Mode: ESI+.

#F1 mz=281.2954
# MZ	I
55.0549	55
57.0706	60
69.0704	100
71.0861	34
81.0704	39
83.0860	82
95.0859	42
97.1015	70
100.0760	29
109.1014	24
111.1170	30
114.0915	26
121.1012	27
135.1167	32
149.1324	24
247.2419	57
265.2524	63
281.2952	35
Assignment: Fragments with one fitting formula: 111.1170 C8H15+, 109.1014 C8H13+, 97.1015 C7H13+, 95.0859 C7H11+, 83.0860 C6H11+, 81.0704 C6H9+, 71.0861 C5H11+, 69.0704 C5H9+, 57.0706 C4H9+, 55.0549 C4H7+. The spectrum may be mixed. Retention time: 10.1 min. Energy setting: 40.

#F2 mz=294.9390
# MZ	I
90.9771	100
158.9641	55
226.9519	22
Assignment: Reads as inorganic or metal-containing ion. Retention time: 10.1 min. Energy setting: 40.

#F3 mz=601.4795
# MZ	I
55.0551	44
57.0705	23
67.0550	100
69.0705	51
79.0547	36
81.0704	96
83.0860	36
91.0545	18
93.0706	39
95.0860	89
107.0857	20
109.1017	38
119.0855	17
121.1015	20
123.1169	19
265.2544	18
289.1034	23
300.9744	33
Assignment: Best ion formula, uncertain: C36H66NaO5+. The spectrum may be mixed. Retention time: 10.1 min. Energy setting: 40.
Peak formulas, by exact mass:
  265.2544 C18H33O+
  123.1169 C9H15+
  121.1015 C9H13+
  119.0855 C9H11+
  109.1017 C8H13+
  107.0857 C8H11+
  95.0860 C7H11+
  93.0706 C7H9+
  91.0545 C7H7+
  83.0860 C6H11+
  81.0704 C6H9+
  79.0547 C6H7+
  69.0705 C5H9+
  67.0550 C5H7+
  57.0705 C4H9+
  55.0551 C4H7+

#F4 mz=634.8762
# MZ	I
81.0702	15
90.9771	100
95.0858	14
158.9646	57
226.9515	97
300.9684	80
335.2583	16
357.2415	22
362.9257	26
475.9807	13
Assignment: Reads as inorganic or metal-containing ion. The spectrum may be mixed. Retention time: 10.2 min. Energy setting: 40.

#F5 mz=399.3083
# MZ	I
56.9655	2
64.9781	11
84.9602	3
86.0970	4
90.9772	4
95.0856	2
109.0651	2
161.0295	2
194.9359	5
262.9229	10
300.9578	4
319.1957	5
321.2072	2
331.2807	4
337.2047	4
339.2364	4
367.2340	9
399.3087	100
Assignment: Fragments with one fitting formula: 109.0651 C7H9O+, 95.0856 C7H11+, 86.0970 C5H12N+. Retention time: 10.2 min. Energy setting: 40.

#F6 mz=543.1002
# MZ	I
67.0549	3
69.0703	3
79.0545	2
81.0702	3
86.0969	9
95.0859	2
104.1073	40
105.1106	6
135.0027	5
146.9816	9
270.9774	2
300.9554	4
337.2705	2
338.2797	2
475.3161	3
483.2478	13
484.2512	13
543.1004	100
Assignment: Fragments with one fitting formula: 104.1073 C5H14NO+, 95.0859 C7H11+, 86.0969 C5H12N+, 81.0702 C6H9+, 69.0703 C5H9+, 67.0549 C5H7+. Retention time: 10.2 min. Energy setting: 40.

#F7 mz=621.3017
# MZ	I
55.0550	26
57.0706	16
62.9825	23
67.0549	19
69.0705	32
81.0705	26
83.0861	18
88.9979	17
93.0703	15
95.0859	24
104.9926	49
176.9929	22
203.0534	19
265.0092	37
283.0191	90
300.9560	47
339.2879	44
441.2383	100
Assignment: Likely formula C27H51O12P ([M+Na]+, ion C27H51NaO12P+). Class: Glycerophospholipids. Retention time: 10.2 min. Energy setting: 40.
Peak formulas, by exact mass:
  441.2383 C21H39NaO6P+
  339.2879 C19H40NaO3+
  283.0191 C6H13NaO9P+
  265.0092 C6H11NaO8P+
  203.0534 C6H12NaO6+
  176.9929 C3H7NaO5P+
  95.0859 C7H11+
  93.0703 C7H9+
  83.0861 C6H11+
  81.0705 C6H9+
  69.0705 C5H9+
  67.0549 C5H7+
  57.0706 C4H9+
  55.0550 C4H7+

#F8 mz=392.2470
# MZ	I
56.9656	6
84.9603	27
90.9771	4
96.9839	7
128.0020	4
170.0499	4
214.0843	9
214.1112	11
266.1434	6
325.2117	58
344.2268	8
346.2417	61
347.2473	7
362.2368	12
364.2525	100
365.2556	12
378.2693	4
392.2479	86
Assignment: Losses from the precursor: CO to 364.2525, CH2O2 to 346.2417. The spectrum may be mixed. Retention time: 10.2 min. Energy setting: 40.

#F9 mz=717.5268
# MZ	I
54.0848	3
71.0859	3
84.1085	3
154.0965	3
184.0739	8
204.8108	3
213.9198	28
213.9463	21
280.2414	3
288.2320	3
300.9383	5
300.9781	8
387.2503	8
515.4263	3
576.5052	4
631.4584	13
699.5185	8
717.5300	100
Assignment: Best ion formula, uncertain: C39H75NO8P+. The selected precursor is its M+1 isotope peak. Retention time: 10.2 min. Energy setting: 40.

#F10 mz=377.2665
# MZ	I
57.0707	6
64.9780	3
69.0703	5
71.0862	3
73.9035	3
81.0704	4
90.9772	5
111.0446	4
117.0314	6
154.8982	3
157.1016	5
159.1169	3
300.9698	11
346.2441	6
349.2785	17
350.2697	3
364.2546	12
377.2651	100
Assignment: Fragments with one fitting formula: 159.1169 C12H15+, 157.1016 C12H13+, 111.0446 C6H7O2+, 81.0704 C6H9+, 71.0862 C5H11+, 69.0703 C5H9+, 57.0707 C4H9+. Retention time: 10.2 min. Energy setting: 40.

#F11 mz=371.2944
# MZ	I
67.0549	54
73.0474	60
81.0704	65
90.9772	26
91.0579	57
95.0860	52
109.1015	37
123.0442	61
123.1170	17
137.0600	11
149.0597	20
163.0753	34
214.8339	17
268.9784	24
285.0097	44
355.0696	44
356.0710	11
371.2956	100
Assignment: Likely formula C25H38O2 ([M+H]+, ion C25H39O2+). Retention time: 10.2 min. Energy setting: 40.
Peak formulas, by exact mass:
  371.2956 C25H39O2+ (precursor)
  163.0753 C10H11O2+
  149.0597 C9H9O2+
  137.0600 C8H9O2+
  123.1170 C9H15+
  123.0442 C7H7O2+
  109.1015 C8H13+
  95.0860 C7H11+
  81.0704 C6H9+
  67.0549 C5H7+
Structure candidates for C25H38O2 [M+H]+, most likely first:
  5-[(8Z,11Z,14Z)-nonadeca-8,11,14-trienyl]benzene-1,3-diol, CCCCC=CCC=CCC=CCCCCCCCc1cc(O)cc(O)c1: 0.30
  not listed: 0.70

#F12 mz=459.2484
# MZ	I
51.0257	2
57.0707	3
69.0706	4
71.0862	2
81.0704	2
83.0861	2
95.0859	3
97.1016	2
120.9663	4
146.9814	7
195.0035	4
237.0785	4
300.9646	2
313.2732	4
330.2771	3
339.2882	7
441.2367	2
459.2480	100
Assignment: Likely formula C21H41O7P ([M+Na]+, ion C21H41NaO7P+). Class: Glycerophospholipids. Retention time: 10.2 min. Energy setting: 40.
Peak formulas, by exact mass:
  459.2480 C21H41NaO7P+ (precursor)
  339.2882 C19H40NaO3+
  313.2732 C19H37O3+
  195.0035 C3H9NaO6P+
  146.9814 C2H5NaO4P+
  97.1016 C7H13+
  95.0859 C7H11+
  83.0861 C6H11+
  81.0704 C6H9+
  71.0862 C5H11+
  69.0706 C5H9+
  57.0707 C4H9+

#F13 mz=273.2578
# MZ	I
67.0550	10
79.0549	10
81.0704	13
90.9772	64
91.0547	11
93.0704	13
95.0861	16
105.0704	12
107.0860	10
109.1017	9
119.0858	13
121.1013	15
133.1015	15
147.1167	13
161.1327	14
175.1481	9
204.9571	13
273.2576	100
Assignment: The ion is C20H33+. Retention time: 10.2 min. Energy setting: 40.
Peak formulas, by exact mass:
  273.2576 C20H33+ (precursor)
  175.1481 C13H19+ (C7H14 lost)
  161.1327 C12H17+
  147.1167 C11H15+
  133.1015 C10H13+
  121.1013 C9H13+
  119.0858 C9H11+
  109.1017 C8H13+
  107.0860 C8H11+
  105.0704 C8H9+
  95.0861 C7H11+
  93.0704 C7H9+
  91.0547 C7H7+
  81.0704 C6H9+
  79.0549 C6H7+
  67.0550 C5H7+

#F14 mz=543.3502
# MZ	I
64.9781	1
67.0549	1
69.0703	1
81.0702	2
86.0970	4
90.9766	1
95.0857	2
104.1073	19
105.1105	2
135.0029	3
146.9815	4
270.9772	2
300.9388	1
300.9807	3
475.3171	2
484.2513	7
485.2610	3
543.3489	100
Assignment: Fragments with one fitting formula: 104.1073 C5H14NO+, 95.0857 C7H11+, 86.0970 C5H12N+, 81.0702 C6H9+, 69.0703 C5H9+, 67.0549 C5H7+. The spectrum may be mixed. Retention time: 10.2 min. Energy setting: 40.

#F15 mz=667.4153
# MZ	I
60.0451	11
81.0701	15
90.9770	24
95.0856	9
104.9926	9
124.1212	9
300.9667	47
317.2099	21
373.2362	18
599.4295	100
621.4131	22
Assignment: Losses from the precursor: CH2O2 to 621.4131. Fragments with one fitting formula: 95.0856 C7H11+, 81.0701 C6H9+, 60.0451 C2H6NO+. Retention time: 10.2 min. Energy setting: 40.

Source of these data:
Organism: Triticum aestivum
Instrument: Thermo Q Exactive HF-X Orbitrap
Strain: Zhengmai 7698
Extract: 80% methanol
Material: grain
Method: positive polarity, C18
This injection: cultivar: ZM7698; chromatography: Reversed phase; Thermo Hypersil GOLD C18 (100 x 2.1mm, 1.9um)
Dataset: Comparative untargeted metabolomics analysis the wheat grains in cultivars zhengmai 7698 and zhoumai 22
